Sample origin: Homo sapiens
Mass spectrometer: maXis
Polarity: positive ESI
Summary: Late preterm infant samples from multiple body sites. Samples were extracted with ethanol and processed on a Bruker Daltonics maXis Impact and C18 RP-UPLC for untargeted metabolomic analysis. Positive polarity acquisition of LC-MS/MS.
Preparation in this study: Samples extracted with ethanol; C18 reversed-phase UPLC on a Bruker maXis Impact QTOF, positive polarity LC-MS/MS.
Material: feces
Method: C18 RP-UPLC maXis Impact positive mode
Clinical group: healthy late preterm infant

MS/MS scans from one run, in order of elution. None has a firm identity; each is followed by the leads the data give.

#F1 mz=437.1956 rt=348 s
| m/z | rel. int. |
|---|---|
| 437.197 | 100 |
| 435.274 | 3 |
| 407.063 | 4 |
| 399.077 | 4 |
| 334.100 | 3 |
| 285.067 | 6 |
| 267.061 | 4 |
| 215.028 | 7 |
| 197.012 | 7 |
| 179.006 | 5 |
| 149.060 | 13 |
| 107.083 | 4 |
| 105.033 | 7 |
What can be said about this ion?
Tentative composition C24H30NaO6+. This scan alone may not settle the call.

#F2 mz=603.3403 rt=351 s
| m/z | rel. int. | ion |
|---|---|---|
| 586.334 | 9 |  |
| 585.328 | 11 | C30H49O11+ (H2O lost) |
| 568.320 | 7 |  |
| 567.317 | 10 | C30H47O10+ (2 H2O lost) |
| 416.238 | 22 |  |
| 415.235 | 45 | C21H35O8+ |
| 409.060 | 15 |  |
| 408.061 | 7 |  |
| 407.061 | 6 |  |
| 398.225 | 11 |  |
| 397.224 | 54 | C21H33O7+ |
| 391.091 | 6 | C15H19O12+ |
| 379.215 | 10 | C21H31O6+ |
| 366.143 | 11 |  |
| 365.139 | 35 |  |
| 337.107 | 7 |  |
| 261.113 | 13 | C15H17O4+ |
| 245.141 | 9 | C12H21O5+ |
| 228.133 | 10 |  |
| 227.131 | 100 | C12H19O4+ |
| 190.117 | 6 |  |
| 189.114 | 52 | C9H17O4+ |
| 171.103 | 31 | C9H15O3+ |
| 153.092 | 18 | C9H13O2+ |
| 135.081 | 7 | C9H11O+ |
| 125.098 | 33 | C8H13O+ |
| 107.086 | 6 | C8H11+ |
| 97.101 | 12 | C7H13+ |
Best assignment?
Tentative composition C30H51O12+.

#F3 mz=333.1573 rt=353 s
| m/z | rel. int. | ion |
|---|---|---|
| 215.025 | 6 |  |
| 197.015 | 3 |  |
| 150.065 | 13 |  |
| 149.061 | 100 | C9H9O2+ |
| 106.037 | 4 |  |
| 105.033 | 29 | C7H5O+ |
Best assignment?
Tentative composition C16H21N4O4+. The call may need more than this one scan.
Chance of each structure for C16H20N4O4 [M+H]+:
- Glutaminyl-tryptophan, NC(=O)CCC(N)C(=O)NC(Cc1c[nH]c2ccccc12)C(=O)O (0.27)
- something else (0.73)

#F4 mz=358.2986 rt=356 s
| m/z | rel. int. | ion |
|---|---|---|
| 358.297 | 18 | C20H40NO4+ (precursor) |
| 356.300 | 6 |  |
| 299.222 | 11 | C17H31O4+ (C3H9N lost) |
| 215.025 | 5 |  |
| 197.191 | 7 | C13H25O+ |
| 179.078 | 6 |  |
| 164.079 | 5 |  |
| 163.077 | 100 | C10H11O2+ |
| 149.059 | 5 | C9H9O2+ |
| 144.103 | 9 | C7H14NO2+ |
| 121.028 | 8 | C7H5O2+ |
| 106.039 | 6 |  |
| 105.033 | 66 | C7H5O+ |
| 85.029 | 46 | C4H5O2+ |
What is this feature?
The ion is C20H40NO4+. Likely class: Fatty Acyls. This scan alone may not settle the call.

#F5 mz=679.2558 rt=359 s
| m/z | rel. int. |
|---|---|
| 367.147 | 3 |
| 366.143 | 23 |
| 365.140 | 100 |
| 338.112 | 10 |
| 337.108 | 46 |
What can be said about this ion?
Candidate ion formulas, none certain: C33H43O15+ (score 0.20, explains 100%); C40H39O10+ (score 0.12, explains 100%). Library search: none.

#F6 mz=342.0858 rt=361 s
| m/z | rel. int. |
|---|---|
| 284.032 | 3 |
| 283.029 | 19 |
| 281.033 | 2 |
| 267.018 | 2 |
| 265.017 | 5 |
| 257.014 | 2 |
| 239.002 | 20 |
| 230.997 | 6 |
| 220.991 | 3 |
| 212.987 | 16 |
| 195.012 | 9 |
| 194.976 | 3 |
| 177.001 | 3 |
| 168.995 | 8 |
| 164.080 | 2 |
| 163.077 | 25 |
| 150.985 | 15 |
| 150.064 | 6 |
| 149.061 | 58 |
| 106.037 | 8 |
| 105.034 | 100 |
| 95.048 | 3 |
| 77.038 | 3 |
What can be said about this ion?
No confident formula. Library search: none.

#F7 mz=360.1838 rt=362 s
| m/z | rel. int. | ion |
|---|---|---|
| 164.079 | 8 |  |
| 163.078 | 48 |  |
| 150.066 | 8 |  |
| 149.061 | 100 | C9H9O2+ |
| 105.034 | 54 | C7H5O+ |
Best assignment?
Tentative composition C20H26NO5+.

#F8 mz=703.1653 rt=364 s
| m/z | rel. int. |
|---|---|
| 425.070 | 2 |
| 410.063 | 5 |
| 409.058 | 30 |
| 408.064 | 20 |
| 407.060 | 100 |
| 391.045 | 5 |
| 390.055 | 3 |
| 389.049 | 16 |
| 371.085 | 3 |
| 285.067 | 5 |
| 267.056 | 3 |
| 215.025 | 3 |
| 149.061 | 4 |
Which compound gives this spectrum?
Candidate ion formulas, none certain: C29H36O18P+ (score 0.25, explains 100%). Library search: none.

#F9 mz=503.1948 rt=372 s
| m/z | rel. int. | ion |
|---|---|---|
| 501.333 | 3 |  |
| 493.116 | 5 |  |
| 475.116 | 3 |  |
| 348.114 | 4 |  |
| 337.128 | 3 |  |
| 334.101 | 4 |  |
| 285.067 | 4 |  |
| 282.090 | 2 |  |
| 267.057 | 3 |  |
| 215.023 | 4 |  |
| 193.088 | 4 |  |
| 163.077 | 4 |  |
| 150.064 | 11 |  |
| 149.061 | 100 | C9H9O2+ |
| 105.032 | 15 | C7H5O+ |
| 99.042 | 2 |  |
What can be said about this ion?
Ion C26H31O10+, likely [M+H]+ of C26H30O10; structure open. This scan alone may not settle the call.
Chance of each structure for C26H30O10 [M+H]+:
- O=C(CCC(=O)OCCOCCOC(=O)c1ccccc1)OCCOCCOC(=O)c1ccccc1 (in silico) (0.20)
- something else (0.80)

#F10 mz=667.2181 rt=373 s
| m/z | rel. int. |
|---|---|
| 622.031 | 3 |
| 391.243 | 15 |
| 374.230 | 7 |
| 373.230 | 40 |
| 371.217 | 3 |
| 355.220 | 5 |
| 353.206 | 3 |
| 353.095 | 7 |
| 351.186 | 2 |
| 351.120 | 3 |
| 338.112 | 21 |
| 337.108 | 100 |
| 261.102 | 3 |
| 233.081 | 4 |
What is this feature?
Candidate ion formulas, none certain: C31H40O14P+ (score 0.09, explains 94%). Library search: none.

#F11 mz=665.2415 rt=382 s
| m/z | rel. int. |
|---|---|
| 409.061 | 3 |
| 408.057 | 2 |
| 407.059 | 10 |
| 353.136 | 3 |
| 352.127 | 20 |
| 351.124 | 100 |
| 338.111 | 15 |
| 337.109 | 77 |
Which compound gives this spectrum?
Candidate ion formulas, none certain: C30H42NaO15+ (score 0.28, explains 97%). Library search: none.

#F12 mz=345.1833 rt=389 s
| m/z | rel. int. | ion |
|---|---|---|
| 345.181 | 4 | C15H31NaO5P+ (precursor) |
| 285.064 | 2 |  |
| 215.024 | 7 |  |
| 197.010 | 3 |  |
| 179.008 | 2 |  |
| 164.080 | 11 |  |
| 163.077 | 82 | C10H11O2+ |
| 149.062 | 2 |  |
| 106.037 | 5 |  |
| 105.033 | 100 | C7H5O+ |
| 95.049 | 2 |  |
What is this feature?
Ion C15H31NaO5P+, likely [M+Na]+ of C15H31O5P; structure open. This scan alone may not settle the call.
Chance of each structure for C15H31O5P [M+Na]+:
- butyl 3-dibutoxyphosphorylpropanoate, CCCCOC(=O)CCP(=O)(OCCCC)OCCCC (0.33)
- butyl 2-dibutoxyphosphorylpropanoate, CCCCOC(=O)C(C)P(=O)(OCCCC)OCCCC (0.05)
- something else (0.62)

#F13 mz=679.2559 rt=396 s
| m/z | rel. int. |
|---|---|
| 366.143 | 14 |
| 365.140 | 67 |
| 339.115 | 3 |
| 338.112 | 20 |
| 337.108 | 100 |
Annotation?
Candidate ion formulas, none certain: C33H43O15+ (score 0.19, explains 100%); C40H39O10+ (score 0.11, explains 100%). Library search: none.

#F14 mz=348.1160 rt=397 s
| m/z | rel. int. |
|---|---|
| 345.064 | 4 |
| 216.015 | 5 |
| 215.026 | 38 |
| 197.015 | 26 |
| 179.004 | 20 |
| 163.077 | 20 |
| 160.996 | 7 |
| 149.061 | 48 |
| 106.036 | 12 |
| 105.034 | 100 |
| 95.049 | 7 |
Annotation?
No confident formula. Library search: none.

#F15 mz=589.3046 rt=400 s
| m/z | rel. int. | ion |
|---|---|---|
| 465.227 | 5 | C28H33O6+ |
| 464.220 | 13 |  |
| 464.176 | 3 |  |
| 303.173 | 13 |  |
| 301.153 | 10 |  |
| 300.145 | 16 |  |
| 299.142 | 100 |  |
| 297.119 | 5 | C12H17N4O5+ |
| 285.067 | 3 |  |
| 282.084 | 3 |  |
| 181.108 | 4 |  |
| 180.104 | 36 | C10H14NO2+ |
| 163.079 | 4 |  |
| 149.061 | 4 |  |
Which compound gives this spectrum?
[M+H]+ of C33H40N4O6; a weak lead is C=CC1=C(C)C(Cc2[nH]c(Cc3[nH]c(C=C4NC(=O)C(C)=C4CC)c(C)c3CCC(=O)O)c(CCC(=O)O)c2C)NC1=O or something close to it. Likely class: Tetrapyrroles and derivatives.

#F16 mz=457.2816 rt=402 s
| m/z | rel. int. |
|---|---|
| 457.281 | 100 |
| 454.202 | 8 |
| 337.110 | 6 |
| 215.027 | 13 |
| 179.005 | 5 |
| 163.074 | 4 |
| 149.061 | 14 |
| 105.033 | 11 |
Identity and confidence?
Tentative composition C22H42NaO8+. This ion alone may not settle the call.

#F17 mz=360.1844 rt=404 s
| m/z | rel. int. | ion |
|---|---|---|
| 215.025 | 10 |  |
| 197.014 | 7 |  |
| 179.003 | 4 |  |
| 164.080 | 9 |  |
| 163.077 | 100 | C10H11O2+ |
| 106.037 | 8 |  |
| 105.033 | 98 | C7H5O+ |
Which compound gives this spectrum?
Tentative composition C20H26NO5+. This ion alone may not settle the call.

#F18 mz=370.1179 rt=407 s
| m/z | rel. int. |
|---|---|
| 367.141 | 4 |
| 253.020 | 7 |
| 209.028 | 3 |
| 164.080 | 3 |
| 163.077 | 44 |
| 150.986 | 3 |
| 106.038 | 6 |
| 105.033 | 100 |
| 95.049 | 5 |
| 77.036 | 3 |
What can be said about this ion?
No confident formula. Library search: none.

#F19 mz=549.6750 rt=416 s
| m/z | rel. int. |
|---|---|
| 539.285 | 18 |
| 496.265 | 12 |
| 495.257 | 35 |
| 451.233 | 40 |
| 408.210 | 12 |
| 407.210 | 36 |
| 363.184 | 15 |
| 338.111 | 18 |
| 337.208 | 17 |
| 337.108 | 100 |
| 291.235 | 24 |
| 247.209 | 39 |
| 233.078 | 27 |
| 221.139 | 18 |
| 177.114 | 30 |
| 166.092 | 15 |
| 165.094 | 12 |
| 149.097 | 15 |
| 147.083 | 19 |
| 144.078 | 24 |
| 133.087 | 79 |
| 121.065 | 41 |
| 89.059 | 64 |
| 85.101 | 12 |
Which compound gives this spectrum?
Low-mass fragments fit 89.059 C4H9O2+, 85.101 C6H13+. No confident formula. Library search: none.
